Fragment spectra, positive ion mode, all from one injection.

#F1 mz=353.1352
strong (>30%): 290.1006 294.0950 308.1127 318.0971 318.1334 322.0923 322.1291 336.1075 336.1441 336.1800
Precursor loses NH3 to 336.1075, CH5N to 322.0923, H2O + NH3 to 318.0971, CH3NO to 308.1127. Elutes at 2.8 min.

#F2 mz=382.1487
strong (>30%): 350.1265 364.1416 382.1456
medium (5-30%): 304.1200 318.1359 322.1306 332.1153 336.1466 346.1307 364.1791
Reads as metal adduct ion. A better scan would help confirm this. Confidence 0.60. Elutes at 3.2 min.

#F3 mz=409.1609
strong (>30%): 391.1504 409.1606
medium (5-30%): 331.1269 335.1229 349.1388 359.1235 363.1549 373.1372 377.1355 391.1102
Tentative composition C22H26NaO6+. A better scan would help confirm this. Confidence 0.70. Elutes at 2.9 min.
Annotated peaks: 409.1606: precursor | 391.1504: C22H24NaO5+ loss of H2O | 377.1355: C21H22NaO5+ loss of CH4O | 363.1549: C21H24NaO4+ loss of CH2O2 | 349.1388: C20H22NaO4+ loss of C2H4O2 | 335.1229: C19H20NaO4+ loss of C3H6O2

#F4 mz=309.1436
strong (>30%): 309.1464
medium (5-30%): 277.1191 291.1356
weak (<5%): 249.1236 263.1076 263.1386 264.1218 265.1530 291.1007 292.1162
Precursor loses NH3 to 292.1162, CO2 to 265.1530, CH3NO to 264.1218, CH2O2 to 263.1386. Elutes at 2.7 min.

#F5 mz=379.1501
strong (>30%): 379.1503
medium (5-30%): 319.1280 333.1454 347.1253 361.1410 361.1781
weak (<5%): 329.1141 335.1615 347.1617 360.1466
Ion C21H24NaO5+, likely [M+Na]+ of C21H24O5; structure open. A better scan would help confirm this. Confidence 0.72. Elutes at 3.1 min.
Annotated peaks: 379.1503: precursor | 361.1410: C21H22NaO4+ loss of H2O | 347.1253: C20H20NaO4+ loss of CH4O | 335.1615: C20H24NaO3+ loss of CO2 | 333.1454: C20H22NaO3+ loss of CH2O2 | 319.1280: C19H20NaO3+ loss of C2H4O2

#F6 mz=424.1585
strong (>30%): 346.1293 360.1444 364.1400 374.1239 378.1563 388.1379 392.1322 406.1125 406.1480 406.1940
Tentative composition C20H26NO9+. Elutes at 3.3 min.

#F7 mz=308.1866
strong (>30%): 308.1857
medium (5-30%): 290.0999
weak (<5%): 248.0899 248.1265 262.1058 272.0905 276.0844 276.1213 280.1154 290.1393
Reads as metal adduct ion. A better scan would help confirm this. Confidence 0.64. Elutes at 2.7 min.

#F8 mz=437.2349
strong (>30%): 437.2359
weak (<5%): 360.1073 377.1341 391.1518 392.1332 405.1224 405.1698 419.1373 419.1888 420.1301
Tentative composition C18H38NaO10+. This ion alone may not settle the call. Elutes at 3.3 min.

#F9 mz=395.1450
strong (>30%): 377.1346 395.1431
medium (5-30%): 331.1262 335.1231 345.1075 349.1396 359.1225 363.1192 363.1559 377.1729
Tentative composition C21H24NaO6+. A better scan would help confirm this. Confidence 0.76. Elutes at 2.8 min.
Annotated peaks: 395.1431: precursor | 377.1346: C21H22NaO5+ loss of H2O | 363.1192: C20H20NaO5+ loss of CH4O | 349.1396: C20H22NaO4+ loss of CH2O2 | 335.1231: C19H20NaO4+ loss of C2H4O2

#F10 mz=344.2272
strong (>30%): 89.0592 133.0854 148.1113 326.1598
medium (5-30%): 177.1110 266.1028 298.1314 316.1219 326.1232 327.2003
Composition C14H34NO8+; not identified further. Elutes at 3.0 min.

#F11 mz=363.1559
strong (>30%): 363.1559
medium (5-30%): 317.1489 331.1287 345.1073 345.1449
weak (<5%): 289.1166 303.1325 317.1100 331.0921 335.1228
Precursor loses H2O to 345.1449, C2H4 to 335.1228, CH4O to 331.1287, CH2O2 to 317.1489. Elutes at 2.8 min.

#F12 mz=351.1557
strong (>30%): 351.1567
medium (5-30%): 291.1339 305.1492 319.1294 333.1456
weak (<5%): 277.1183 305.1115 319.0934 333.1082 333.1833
Tentative composition C20H24NaO4+. A better scan would help confirm this. Confidence 0.85. Elutes at 3.3 min.
Annotated peaks: 351.1567: precursor | 333.1456: C20H22NaO3+ loss of H2O | 319.1294: C19H20NaO3+ loss of CH4O | 305.1492: C19H22NaO2+ loss of CH2O2 | 291.1339: C18H20NaO2+ loss of C2H4O2 | 277.1183: C17H18NaO2+ loss of C3H6O2

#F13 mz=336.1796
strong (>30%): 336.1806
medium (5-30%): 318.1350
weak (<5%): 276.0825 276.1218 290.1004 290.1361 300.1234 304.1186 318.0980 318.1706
Tentative composition C18H26NO5+. This spectrum alone may not be enough to confirm it. Elutes at 2.7 min.

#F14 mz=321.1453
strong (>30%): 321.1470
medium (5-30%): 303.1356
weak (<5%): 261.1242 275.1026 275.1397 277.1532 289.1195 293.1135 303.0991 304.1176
Precursor loses NH3 to 304.1176, CH4O to 289.1195, CH2O2 to 275.1397, C2H4O2 to 261.1242. Elutes at 2.8 min.

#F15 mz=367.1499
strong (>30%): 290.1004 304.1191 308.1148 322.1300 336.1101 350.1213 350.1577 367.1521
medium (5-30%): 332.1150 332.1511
Tentative composition C20H24NaO5+. A better scan would help confirm this. Elutes at 3.1 min.

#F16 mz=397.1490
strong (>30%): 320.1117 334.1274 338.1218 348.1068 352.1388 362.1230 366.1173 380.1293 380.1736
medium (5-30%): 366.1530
Reads as metal adduct ion. A better scan would help confirm this. Confidence 0.68. Elutes at 3.2 min.

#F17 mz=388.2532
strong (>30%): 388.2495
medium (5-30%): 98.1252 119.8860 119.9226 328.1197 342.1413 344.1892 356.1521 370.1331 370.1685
Tentative composition C16H38NO9+. A better scan would help confirm this. Elutes at 3.2 min.

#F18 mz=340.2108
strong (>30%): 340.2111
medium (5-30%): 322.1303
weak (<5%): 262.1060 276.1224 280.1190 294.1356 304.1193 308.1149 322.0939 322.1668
Reads as calcium adduct ion (CaC12H34N3O5+). Confidence 0.52. Elutes at 3.0 min.

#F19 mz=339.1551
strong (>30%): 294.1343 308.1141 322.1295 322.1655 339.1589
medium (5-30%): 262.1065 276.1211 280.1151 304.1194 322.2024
Reads as metal adduct ion. Confidence 0.58. Elutes at 3.0 min.

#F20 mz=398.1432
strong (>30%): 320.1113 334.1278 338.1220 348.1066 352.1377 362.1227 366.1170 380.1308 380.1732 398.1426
Tentative composition C18H24NO9+. This spectrum alone may not be enough to confirm it. Confidence 0.55. Elutes at 3.1 min.
Annotated peaks: 398.1426: precursor | 380.1308: C18H22NO8+ loss of H2O | 366.1170: C17H20NO8+ loss of CH4O | 362.1227: C18H20NO7+ loss of 2 H2O | 352.1377: C17H22NO7+ loss of CH2O2 | 348.1066: C17H18NO7+ loss of CH6O2 | 338.1220: C16H20NO7+ loss of C2H4O2 | 334.1278: C17H20NO6+ loss of CH2O2 + H2O | 320.1113: C16H18NO6+ loss of C2H6O3

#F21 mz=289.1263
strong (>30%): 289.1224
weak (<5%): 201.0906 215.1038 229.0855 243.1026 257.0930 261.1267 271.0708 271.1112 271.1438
No confident match or formula. Elutes at 3.1 min.

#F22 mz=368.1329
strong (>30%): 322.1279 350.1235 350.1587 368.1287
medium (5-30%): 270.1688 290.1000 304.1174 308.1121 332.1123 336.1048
Reads as metal adduct ion. A better scan would help confirm this. Confidence 0.52. Elutes at 2.9 min.

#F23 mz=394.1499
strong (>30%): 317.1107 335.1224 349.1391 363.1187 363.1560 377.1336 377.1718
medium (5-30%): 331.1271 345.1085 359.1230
Tentative composition C19H24NO8+. A better scan would help confirm this. Some main peaks are unassigned, so the spectrum may be mixed. Elutes at 3.1 min.

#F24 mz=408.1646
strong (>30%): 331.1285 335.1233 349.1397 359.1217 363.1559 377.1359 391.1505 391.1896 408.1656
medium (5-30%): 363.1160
Unassigned. Elutes at 3.3 min.

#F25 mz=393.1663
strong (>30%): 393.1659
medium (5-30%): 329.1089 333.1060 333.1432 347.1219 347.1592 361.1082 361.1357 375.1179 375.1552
Precursor loses H2O to 375.1552, CH2O2 to 347.1592. Elutes at 2.7 min.

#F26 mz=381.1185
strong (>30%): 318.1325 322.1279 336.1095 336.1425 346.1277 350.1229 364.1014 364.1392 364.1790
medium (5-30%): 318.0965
Reads as metal adduct ion. Confidence 0.55. Elutes at 2.8 min.

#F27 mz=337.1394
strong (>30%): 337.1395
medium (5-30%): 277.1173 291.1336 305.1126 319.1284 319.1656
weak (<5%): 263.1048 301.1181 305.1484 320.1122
Tentative composition C16H21N2O6+. Confidence 0.81. Elutes at 2.9 min.
Annotated peaks: 337.1395: precursor | 320.1122: C16H18NO6+ loss of NH3 | 319.1284: C16H19N2O5+ loss of H2O | 305.1126: C15H17N2O5+ loss of CH4O | 301.1181: C16H17N2O4+ loss of 2 H2O | 291.1336: C15H19N2O4+ loss of CH2O2 | 277.1173: C14H17N2O4+ loss of C2H4O2

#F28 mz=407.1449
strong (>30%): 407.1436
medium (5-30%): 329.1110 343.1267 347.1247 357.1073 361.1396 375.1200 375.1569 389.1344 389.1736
Precursor loses H2O to 389.1344, CH2O2 to 361.1396. Elutes at 2.9 min.

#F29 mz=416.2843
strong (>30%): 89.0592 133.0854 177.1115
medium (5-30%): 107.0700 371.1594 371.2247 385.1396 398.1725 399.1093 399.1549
Tentative composition C18H42NO9+. Confidence 0.70. Elutes at 3.2 min.
Annotated peaks: 371.2247: C16H35O9+ loss of C2H7N | 177.1115: C8H17O4+ | 133.0854: C6H13O3+ | 107.0700: C4H11O3+ | 89.0592: C4H9O2+
Candidates for C18H38O9 [M+NH4]+, with the chance of each: 3,6,9,12,15,18,21,24-octaoxahexacosan-1-ol, CCOCCOCCOCCOCCOCCOCCOCCOCCO: 0.30 | not listed: 0.70

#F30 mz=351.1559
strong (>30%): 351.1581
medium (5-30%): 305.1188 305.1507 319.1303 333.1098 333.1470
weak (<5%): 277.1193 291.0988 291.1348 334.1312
Precursor loses CH2O2 to 305.1507, C2H4O2 to 291.1348. Elutes at 2.8 min.

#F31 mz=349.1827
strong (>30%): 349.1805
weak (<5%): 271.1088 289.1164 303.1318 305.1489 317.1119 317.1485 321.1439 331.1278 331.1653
Composition C14H30NaO8+; not identified further. This ion alone may not settle the call. Elutes at 2.9 min.

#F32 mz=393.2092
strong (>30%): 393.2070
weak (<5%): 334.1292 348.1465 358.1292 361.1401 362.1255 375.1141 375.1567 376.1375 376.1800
Composition C16H34NaO9+; not identified further. This ion alone may not settle the call. Elutes at 3.2 min.

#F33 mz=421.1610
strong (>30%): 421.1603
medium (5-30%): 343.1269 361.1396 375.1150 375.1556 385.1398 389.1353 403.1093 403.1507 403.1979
Tentative composition C23H26NaO6+. A better scan would help confirm this. Confidence 0.73. Elutes at 2.9 min.
Annotated peaks: 421.1603: precursor | 403.1507: C23H24NaO5+ loss of H2O | 389.1353: C22H22NaO5+ loss of CH4O | 375.1556: C22H24NaO4+ loss of CH2O2 | 361.1396: C21H22NaO4+ loss of C2H4O2

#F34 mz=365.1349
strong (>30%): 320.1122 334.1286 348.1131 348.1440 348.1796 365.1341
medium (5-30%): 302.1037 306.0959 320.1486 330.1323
Tentative composition C17H21N2O7+. A better scan would help confirm this. Elutes at 3.0 min.

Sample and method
Source given for the study: environmental samples
Mass spectrometer: Q Exactive
Study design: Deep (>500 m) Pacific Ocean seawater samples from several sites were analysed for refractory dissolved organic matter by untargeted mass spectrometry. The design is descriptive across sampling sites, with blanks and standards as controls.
Sample: setting: Eastern Tropical North Pacific, deep water (>500 m); material: deep seawater dissolved organic matter
Dataset: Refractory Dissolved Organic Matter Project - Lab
